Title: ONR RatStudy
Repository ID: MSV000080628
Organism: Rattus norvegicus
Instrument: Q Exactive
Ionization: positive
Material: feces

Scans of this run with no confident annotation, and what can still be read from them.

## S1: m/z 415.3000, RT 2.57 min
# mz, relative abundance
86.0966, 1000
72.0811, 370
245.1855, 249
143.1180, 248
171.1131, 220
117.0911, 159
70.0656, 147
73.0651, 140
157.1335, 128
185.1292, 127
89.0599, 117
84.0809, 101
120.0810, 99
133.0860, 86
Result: Small ions: 120.0810 C8H10N+, 89.0599 C4H9O2+, 86.0966 C5H12N+, 84.0809 C5H10N+, 73.0651 C4H9O+, 72.0811 C4H10N+, 70.0656 C4H8N+.

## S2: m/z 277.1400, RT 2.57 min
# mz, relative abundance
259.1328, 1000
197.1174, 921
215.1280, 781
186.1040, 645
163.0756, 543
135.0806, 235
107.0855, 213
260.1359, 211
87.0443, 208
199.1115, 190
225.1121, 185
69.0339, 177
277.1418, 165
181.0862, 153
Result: Small ions: 107.0855 C8H11+, 87.0443 C4H7O2+, 69.0339 C4H5O+.

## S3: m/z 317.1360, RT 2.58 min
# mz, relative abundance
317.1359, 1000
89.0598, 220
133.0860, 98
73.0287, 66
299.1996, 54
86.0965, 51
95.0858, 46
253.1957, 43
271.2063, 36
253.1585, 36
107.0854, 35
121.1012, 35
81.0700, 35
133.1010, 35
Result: Small ions: 133.1010 C10H13+, 121.1012 C9H13+, 107.0854 C8H11+, 95.0858 C7H11+, 89.0598 C4H9O2+, 86.0965 C5H12N+, 81.0700 C6H9+, 73.0287 C3H5O2+.
